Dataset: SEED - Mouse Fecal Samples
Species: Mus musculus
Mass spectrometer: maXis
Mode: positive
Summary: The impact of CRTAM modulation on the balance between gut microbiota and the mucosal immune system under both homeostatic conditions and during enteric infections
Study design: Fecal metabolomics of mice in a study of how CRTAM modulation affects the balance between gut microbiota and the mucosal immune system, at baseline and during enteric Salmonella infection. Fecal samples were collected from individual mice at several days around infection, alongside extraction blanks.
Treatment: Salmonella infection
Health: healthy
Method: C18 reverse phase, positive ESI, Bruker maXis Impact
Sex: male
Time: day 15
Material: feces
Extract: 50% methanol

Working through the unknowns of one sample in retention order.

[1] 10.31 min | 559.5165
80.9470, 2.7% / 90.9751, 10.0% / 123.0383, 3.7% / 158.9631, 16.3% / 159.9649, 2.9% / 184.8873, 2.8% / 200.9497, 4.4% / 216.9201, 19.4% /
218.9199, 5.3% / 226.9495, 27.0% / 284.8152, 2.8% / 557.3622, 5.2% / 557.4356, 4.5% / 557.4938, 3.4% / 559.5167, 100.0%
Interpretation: Likely inorganic or metal-containing ion.

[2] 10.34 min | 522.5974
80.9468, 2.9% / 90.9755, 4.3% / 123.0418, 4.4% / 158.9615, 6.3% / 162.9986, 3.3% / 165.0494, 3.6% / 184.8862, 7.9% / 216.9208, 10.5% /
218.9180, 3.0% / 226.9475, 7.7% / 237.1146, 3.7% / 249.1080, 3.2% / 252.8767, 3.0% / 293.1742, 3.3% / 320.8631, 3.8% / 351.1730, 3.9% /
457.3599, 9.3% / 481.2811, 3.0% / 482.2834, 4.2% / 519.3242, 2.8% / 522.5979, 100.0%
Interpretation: Ion formula probably C36H76N+. This scan alone may not settle the call.

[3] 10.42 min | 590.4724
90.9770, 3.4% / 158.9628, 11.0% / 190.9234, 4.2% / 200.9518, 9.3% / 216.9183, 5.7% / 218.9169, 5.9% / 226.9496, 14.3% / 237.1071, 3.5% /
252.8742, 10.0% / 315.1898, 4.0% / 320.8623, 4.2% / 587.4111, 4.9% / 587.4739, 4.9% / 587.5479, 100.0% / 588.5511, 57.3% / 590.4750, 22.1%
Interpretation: Ion formula probably C34H65NNaO5+. Much of the strong signal is not assigned to this ion.

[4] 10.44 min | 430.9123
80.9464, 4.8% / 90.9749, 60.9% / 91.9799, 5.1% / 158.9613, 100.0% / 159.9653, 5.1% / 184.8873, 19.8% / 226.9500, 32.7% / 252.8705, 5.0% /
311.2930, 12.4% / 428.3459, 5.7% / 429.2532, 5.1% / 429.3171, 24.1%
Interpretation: Probably not a sample metabolite as such: salt cluster ion, C6H6O12Na7+.

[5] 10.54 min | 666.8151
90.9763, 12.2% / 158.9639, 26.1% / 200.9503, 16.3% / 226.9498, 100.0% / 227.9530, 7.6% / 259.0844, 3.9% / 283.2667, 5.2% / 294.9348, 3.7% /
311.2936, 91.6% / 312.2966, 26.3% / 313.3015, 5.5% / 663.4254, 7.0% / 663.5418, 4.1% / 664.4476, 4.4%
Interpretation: Likely inorganic or metal-containing ion.

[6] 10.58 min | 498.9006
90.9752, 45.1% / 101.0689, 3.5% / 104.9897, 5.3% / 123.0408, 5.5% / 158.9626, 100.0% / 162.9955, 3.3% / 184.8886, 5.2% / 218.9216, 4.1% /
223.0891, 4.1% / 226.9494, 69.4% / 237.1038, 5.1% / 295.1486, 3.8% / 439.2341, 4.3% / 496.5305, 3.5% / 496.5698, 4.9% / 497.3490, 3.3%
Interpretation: Probably not a sample metabolite as such: salt cluster ion, C7H3O10F6Na6+.

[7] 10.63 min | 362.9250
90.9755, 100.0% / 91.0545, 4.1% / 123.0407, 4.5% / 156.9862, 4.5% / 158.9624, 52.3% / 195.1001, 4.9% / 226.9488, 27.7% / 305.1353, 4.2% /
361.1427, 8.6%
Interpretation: Likely inorganic or metal-containing ion.

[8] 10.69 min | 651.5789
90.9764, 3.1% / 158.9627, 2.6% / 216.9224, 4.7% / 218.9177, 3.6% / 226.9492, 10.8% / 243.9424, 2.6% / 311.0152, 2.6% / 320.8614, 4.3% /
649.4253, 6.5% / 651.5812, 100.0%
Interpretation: Likely inorganic or metal-containing ion.

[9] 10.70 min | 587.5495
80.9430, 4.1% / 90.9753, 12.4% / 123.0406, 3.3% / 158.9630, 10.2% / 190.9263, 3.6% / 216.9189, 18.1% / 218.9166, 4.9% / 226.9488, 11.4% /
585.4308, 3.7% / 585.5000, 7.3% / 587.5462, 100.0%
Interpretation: Likely inorganic or metal-containing ion.

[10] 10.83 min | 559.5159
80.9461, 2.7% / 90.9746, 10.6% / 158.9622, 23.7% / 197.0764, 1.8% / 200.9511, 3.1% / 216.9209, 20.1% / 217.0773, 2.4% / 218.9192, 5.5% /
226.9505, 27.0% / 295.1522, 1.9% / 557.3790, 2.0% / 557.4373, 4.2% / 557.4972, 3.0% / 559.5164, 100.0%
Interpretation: Likely inorganic or metal-containing ion.

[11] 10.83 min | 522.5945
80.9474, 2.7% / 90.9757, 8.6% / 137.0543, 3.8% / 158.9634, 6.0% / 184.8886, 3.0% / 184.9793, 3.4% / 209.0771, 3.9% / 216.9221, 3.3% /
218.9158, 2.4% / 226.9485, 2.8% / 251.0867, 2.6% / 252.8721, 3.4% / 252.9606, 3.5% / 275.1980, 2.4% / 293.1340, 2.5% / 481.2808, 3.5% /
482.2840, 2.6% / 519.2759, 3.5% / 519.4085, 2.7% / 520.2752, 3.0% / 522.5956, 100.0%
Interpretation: Ion formula probably C36H76N+. This scan alone may not settle the call.

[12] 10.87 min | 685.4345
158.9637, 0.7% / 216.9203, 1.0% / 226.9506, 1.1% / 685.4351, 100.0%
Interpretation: Composition C42H63NaO4P+; not identified further. Another ion of the same compound would help confirm this.

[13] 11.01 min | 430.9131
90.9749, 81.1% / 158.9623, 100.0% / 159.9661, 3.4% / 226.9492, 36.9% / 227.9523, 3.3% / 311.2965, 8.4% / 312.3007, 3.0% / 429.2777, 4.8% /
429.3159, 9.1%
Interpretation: Likely inorganic or metal-containing ion.

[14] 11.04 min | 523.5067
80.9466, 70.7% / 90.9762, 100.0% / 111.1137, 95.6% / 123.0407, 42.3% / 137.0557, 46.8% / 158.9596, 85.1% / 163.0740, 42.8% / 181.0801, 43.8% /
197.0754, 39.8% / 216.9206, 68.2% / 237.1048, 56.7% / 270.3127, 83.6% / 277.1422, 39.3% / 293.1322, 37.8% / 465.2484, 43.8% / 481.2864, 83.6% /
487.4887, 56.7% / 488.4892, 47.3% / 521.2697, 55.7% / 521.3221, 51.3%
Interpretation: Ion formula probably C34H67O3+. Another ion of the same compound would help confirm this.

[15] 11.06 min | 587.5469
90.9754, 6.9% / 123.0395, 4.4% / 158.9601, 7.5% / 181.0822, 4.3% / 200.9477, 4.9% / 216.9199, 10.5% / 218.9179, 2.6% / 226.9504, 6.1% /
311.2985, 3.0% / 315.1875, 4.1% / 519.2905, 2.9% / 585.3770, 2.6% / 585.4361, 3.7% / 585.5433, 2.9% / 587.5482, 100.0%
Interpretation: Likely inorganic or metal-containing ion.

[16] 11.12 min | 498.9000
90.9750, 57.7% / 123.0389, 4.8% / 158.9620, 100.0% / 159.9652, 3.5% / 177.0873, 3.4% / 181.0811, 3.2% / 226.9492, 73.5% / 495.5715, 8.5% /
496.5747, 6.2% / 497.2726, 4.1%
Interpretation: Probably not a sample metabolite as such: salt cluster ion, C7H3O10F6Na6+.

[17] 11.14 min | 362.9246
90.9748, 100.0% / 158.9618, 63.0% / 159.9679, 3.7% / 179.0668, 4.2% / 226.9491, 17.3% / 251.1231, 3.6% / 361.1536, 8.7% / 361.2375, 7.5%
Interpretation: Likely inorganic or metal-containing ion.

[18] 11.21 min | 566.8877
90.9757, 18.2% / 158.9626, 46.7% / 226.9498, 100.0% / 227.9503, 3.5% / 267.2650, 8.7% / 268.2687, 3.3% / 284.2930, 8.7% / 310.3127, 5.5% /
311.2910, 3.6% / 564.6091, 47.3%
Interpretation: Likely inorganic or metal-containing ion.

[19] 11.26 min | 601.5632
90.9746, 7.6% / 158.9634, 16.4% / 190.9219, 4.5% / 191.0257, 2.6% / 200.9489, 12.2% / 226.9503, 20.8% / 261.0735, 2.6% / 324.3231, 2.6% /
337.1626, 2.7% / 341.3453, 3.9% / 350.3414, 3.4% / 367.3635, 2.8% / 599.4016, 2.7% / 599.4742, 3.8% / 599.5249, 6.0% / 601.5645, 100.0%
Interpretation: Likely inorganic or metal-containing ion.

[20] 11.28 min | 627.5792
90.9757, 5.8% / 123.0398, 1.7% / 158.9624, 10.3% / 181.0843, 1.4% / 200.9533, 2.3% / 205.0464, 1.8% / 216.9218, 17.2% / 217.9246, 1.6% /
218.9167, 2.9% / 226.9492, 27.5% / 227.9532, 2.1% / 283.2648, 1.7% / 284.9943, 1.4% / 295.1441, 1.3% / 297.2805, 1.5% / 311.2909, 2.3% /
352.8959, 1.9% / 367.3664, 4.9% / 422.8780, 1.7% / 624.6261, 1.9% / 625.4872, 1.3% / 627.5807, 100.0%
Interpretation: Likely inorganic or metal-containing ion.

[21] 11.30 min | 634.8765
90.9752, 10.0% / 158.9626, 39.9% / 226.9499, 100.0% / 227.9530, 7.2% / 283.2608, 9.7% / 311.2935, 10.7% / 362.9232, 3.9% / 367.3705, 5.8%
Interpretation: Likely inorganic or metal-containing ion.

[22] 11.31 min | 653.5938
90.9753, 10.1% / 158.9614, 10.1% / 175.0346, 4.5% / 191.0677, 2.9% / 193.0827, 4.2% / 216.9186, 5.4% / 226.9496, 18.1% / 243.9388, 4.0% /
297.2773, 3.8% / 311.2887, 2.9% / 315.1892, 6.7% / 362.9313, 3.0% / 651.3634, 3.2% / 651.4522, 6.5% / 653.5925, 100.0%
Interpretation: Likely inorganic or metal-containing ion. This scan alone may not settle the call.
